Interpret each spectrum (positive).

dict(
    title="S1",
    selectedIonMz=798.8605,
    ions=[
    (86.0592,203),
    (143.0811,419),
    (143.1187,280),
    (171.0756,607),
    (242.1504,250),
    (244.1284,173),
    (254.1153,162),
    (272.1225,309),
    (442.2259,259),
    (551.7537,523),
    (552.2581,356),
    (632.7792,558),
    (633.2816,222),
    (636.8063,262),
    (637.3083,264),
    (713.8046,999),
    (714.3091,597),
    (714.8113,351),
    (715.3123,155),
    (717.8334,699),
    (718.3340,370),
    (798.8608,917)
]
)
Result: Mass differences fit C6H10O5 to 636.8063. Low-mass fragments fit 143.1187 C7H15N2O+, 143.0811 C6H11N2O2+, 86.0592 C4H8NO+. Elutes at 2.2 min.

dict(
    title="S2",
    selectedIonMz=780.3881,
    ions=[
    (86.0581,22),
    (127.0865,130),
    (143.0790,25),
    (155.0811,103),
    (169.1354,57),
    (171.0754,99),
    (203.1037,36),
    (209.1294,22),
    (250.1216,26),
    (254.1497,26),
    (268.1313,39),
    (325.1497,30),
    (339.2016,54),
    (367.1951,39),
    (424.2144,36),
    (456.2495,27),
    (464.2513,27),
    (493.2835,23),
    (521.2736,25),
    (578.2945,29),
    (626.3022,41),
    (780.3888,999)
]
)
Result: Fragment formulas: 171.0754 C7H11N2O3+, 155.0811 C7H11N2O2+, 127.0865 C6H11N2O+. C34H54N9O12+; most likely C34H53N9O12 as [M+H]+. No structure assigned. Elutes at 2.1 min.

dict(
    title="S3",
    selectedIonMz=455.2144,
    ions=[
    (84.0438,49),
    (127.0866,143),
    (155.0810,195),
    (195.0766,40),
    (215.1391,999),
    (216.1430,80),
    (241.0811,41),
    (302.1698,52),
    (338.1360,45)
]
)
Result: Assigned ions: 215.1391 C10H19N2O3+, 155.0810 C7H11N2O2+. Ion formula probably C20H31N4O8+. Elutes at 2.2 min.

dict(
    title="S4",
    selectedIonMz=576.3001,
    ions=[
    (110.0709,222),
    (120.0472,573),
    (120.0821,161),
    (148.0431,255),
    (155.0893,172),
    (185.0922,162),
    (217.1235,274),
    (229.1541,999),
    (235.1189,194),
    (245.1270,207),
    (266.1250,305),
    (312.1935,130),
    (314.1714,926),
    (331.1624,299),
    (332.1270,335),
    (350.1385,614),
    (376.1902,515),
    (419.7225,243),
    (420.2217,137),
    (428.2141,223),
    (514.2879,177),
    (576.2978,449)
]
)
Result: Ion formula probably C28H42N5O8+. A better scan would help confirm this. Elutes at 2.1 min.

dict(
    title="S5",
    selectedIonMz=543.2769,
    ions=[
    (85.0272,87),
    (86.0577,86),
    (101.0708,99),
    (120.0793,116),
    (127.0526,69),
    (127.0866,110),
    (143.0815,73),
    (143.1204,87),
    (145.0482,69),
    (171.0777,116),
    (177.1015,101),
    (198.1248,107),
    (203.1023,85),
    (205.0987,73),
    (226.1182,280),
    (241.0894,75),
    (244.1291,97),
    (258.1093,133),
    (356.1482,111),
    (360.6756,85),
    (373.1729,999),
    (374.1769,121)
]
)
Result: C23H39N6O9+; most likely C23H38N6O9 as [M+H]+. No structure assigned. A better scan would help confirm this. Elutes at 2.0 min.

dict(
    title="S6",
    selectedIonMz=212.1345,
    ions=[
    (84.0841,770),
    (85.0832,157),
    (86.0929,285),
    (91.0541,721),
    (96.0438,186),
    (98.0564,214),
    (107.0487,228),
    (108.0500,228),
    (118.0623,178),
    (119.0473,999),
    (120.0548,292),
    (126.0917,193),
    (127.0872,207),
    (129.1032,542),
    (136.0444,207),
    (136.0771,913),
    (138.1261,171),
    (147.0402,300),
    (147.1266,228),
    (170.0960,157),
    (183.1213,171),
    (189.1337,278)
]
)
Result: Not annotated. Elutes at 2.1 min.

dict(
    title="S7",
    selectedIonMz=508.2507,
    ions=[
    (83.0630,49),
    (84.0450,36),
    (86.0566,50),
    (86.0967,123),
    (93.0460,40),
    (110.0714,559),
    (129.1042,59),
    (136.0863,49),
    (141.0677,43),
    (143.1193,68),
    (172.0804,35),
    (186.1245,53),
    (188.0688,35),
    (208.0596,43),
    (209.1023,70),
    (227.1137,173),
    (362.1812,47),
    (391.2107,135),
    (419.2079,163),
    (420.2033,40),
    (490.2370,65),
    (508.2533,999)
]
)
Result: Fragment formulas: 490.2370 C22H32N7O6+, 110.0714 C5H8N3+, 86.0967 C5H12N+. Ion formula probably C22H34N7O7+. Elutes at 2.0 min.

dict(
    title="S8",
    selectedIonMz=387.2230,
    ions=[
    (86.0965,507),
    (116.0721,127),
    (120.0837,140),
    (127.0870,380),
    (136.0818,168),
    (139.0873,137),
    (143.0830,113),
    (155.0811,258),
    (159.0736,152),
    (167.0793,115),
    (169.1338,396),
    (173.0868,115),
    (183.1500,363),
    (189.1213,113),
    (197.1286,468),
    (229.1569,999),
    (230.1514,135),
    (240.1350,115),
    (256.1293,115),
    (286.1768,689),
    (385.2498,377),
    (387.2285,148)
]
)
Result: Ion formula probably C17H31N4O6+. Elutes at 2.0 min.

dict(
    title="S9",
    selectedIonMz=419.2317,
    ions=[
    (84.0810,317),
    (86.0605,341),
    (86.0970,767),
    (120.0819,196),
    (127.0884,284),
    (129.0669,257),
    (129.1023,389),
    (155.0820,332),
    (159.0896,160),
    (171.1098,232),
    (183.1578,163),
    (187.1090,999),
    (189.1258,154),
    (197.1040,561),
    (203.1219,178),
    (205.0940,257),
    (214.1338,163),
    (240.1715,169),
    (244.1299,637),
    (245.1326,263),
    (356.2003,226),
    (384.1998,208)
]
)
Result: Low-mass fragments fit 86.0970 C5H12N+, 86.0605 C4H8NO+, 84.0810 C5H10N+. Elutes at 2.1 min.

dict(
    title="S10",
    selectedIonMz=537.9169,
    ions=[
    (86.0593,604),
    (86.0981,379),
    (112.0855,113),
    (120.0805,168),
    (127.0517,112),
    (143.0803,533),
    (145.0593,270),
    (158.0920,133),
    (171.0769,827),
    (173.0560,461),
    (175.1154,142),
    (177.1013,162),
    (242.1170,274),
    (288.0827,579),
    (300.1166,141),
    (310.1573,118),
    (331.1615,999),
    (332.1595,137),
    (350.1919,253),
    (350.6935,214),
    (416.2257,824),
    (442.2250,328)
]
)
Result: Low-mass fragments fit 86.0593 C4H8NO+. Elutes at 2.1 min.

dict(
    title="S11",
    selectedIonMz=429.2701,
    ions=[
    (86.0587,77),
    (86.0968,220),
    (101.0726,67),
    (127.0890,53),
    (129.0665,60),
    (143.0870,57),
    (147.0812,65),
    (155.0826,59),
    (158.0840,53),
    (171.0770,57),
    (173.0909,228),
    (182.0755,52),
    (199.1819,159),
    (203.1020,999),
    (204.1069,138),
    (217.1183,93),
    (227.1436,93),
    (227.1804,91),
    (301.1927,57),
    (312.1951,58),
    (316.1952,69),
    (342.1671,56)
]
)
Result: Fragments: 217.1183 C9H17N2O4+, 203.1020 C8H15N2O4+, 173.0909 C7H13N2O3+, 86.0968 C5H12N+. Ion formula probably C20H37N4O6+. Elutes at 2.0 min.

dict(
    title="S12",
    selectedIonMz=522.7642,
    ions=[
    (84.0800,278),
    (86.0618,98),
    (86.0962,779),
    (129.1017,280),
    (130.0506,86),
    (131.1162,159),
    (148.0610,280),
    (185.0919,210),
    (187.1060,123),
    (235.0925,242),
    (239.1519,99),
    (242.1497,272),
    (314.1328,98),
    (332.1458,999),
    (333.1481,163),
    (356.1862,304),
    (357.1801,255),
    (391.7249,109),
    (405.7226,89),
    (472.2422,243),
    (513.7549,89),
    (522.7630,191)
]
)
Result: Low-mass fragments fit 86.0962 C5H12N+, 84.0800 C5H10N+. Elutes at 2.1 min.

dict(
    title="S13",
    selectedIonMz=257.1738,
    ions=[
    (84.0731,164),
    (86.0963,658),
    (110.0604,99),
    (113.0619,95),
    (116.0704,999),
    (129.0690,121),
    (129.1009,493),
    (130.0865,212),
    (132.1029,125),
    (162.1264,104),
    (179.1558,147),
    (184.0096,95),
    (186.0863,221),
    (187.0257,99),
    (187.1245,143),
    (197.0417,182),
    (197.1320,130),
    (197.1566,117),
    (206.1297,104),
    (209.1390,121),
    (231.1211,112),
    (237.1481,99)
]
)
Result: Low-mass fragments fit 86.0963 C5H12N+. Elutes at 2.0 min.

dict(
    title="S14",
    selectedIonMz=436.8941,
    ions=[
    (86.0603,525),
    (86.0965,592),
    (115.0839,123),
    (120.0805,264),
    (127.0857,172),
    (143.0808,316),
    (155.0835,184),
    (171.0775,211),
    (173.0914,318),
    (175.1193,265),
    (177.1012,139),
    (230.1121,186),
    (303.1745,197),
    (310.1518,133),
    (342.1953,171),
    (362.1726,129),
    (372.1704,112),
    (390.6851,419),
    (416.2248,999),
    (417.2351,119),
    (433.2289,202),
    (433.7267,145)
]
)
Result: Low-mass fragments fit 86.0965 C5H12N+, 86.0603 C4H8NO+. Elutes at 2.1 min.

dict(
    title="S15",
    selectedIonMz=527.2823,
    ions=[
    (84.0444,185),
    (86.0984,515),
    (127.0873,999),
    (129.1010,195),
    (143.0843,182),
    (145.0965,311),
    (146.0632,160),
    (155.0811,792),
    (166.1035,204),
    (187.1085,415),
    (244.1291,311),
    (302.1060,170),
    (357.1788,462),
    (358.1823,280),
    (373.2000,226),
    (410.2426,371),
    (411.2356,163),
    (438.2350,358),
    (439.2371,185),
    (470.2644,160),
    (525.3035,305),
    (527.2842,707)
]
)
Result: C23H39N6O8+; most likely C23H38N6O8 as [M+H]+. No structure assigned. A better scan would help confirm this. Elutes at 2.0 min.

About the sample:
Study organism: Homo sapiens
MS platform: maXis
This injection: setting: aerobic; material: culture supernatant; extract: SPE, 100% methanol elution; strain: Rhodococcus erythropolis SK121; method: C18 reverse phase, positive ESI, maXis Impact HD; medium: brain heart infusion broth
Data set: HMP cultures full set
